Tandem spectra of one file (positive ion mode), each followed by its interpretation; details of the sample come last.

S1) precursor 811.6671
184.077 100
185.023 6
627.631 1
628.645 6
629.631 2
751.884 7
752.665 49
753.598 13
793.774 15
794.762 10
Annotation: C47H92N2O6P+; most likely C47H91N2O6P as [M+H]+. No structure assigned. This scan alone may not settle the call. Estimated probability 0.74. tR 22.1 min.

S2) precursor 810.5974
95.086 2
97.101 1
109.101 1
146.982 100 C2H5NaO4P+
147.986 1
184.074 20
265.254 2
267.269 1
467.255 6 C23H41NaO6P+
469.271 2
504.346 1
506.363 1
526.330 1
605.553 48 C39H73O4+
606.556 10
627.534 76
628.539 17
751.527 25 C41H77NaO8P+ (C3H9N lost)
752.532 6
810.602 10 C44H86NNaO8P+ (precursor)
Annotation: Ion formula C44H86NNaO8P+; adduct and structure open. This scan alone may not settle the call. Estimated probability 0.91. tR 22.0 min.

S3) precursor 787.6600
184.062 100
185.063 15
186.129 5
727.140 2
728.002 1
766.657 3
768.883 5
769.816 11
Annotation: Tentative composition C45H90N2O6P+. What was isolated is the M+2 isotope of that ion. tR 21.9 min.

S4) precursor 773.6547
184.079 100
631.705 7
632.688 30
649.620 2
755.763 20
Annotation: Ion formula C44H90N2O6P+; adduct and structure open. This scan alone may not settle the call. Much of the strong signal is not assigned to this ion. tR 22.4 min.

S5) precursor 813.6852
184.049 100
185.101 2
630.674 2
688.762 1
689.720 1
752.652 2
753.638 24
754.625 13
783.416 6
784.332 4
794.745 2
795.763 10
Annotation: Tentative composition C47H94N2O6P+. tR 22.6 min.

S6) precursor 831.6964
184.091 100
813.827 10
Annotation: Tentative composition C47H96N2O7P+. This scan alone may not settle the call. Much of the strong signal is not assigned to this ion. tR 22.5 min.

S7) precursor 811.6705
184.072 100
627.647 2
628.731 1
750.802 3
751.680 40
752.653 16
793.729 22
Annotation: Tentative composition C47H92N2O6P+. This scan alone may not settle the call. tR 22.4 min.

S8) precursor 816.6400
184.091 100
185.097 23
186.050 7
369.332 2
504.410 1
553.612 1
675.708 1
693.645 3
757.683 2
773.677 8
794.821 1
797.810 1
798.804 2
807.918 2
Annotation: Tentative composition C46H89NO8P+. What was isolated is the M+2 isotope of that ion. tR 22.4 min.

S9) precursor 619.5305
95.086 22 C7H11+
97.101 13 C7H13+
107.086 6 C8H11+
109.101 18 C8H13+
111.117 9 C8H15+
119.086 5 C9H11+
121.102 13 C9H13+
123.117 13 C9H15+
133.102 7 C10H13+
135.117 12 C10H15+
137.133 7 C10H17+
147.117 7 C11H15+
149.133 10 C11H17+
151.149 6 C11H19+
161.133 8 C12H17+
163.149 7 C12H19+
175.149 6 C13H19+
245.227 5 C18H29+
263.238 9 C18H31O+
265.254 5 C18H33O+
277.254 5 C19H33O+
337.275 9 C21H37O3+
339.291 7 C21H39O3+
509.473 9 C36H61O+
527.484 62 C36H63O2+ (C3H8O3 lost)
545.495 60 C36H65O3+ (C3H6O2 lost)
601.521 46 C39H69O4+ (H2O lost)
619.531 100 C39H71O5+ (precursor)
Annotation: C39H71O5+; most likely C39H70O5 as [M+H]+. No structure assigned. Estimated probability 0.85. tR 22.5 min.

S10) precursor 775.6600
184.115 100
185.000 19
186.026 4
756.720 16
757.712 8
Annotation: Tentative composition C44H90N2O6P+. What was isolated is the M+2 isotope of that ion. tR 22.6 min.

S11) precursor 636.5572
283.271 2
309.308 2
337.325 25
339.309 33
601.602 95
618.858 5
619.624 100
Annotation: Tentative composition C39H74NO5+. This scan alone may not settle the call. Much of the strong signal is not assigned to this ion. tR 22.6 min.

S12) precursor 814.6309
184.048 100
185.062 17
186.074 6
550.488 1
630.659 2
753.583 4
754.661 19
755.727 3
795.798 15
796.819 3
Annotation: Tentative composition C46H89NO8P+. tR 22.1 min.

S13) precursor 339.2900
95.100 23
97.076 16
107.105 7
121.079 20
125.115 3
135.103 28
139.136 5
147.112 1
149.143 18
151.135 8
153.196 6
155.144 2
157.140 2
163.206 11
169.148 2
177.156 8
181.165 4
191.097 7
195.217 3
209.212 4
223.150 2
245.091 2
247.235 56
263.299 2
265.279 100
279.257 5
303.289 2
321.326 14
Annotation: Tentative composition C21H39O3+. This scan alone may not settle the call. Much of the strong signal is not assigned to this ion. tR 22.5 min.

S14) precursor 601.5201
93.070 5 C7H9+
95.086 23 C7H11+
97.101 8 C7H13+
107.086 5 C8H11+
109.101 17 C8H13+
111.117 4 C8H15+
121.102 13 C9H13+
123.117 11 C9H15+
133.102 4 C10H13+
135.117 12 C10H15+
137.133 6 C10H17+
147.118 4 C11H15+
149.133 8 C11H17+
151.149 4 C11H19+
161.133 4 C12H17+
163.149 5 C12H19+
165.164 2 C12H21+
175.149 4 C13H19+
245.227 6 C18H29+
247.243 4 C18H31+
263.238 15 C18H31O+
265.254 8 C18H33O+
509.473 3 C36H61O+ (C3H8O3 lost)
527.485 10 C36H63O2+ (C3H6O2 lost)
528.489 3
545.495 15 C36H65O3+ (C3H4O lost)
546.499 4
601.521 100 C39H69O4+ (precursor)
Annotation: Tentative composition C39H69O4+. Estimated probability 0.85. tR 22.4 min.

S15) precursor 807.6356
146.982 11 C2H5NaO4P+
184.074 2
584.579 3
602.590 2
624.571 100
748.564 29 C42H80NNaO6P+ (C3H9N lost)
807.642 3 C45H89N2NaO6P+ (precursor)
Annotation: A weak lead: SM 40:2;O2, C45H89N2O6P, [M+Na]+. Estimated probability 0.51. tR 22.4 min.

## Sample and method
Organism: Homo sapiens
Mass spectrometer: LTQ Velos ETD
This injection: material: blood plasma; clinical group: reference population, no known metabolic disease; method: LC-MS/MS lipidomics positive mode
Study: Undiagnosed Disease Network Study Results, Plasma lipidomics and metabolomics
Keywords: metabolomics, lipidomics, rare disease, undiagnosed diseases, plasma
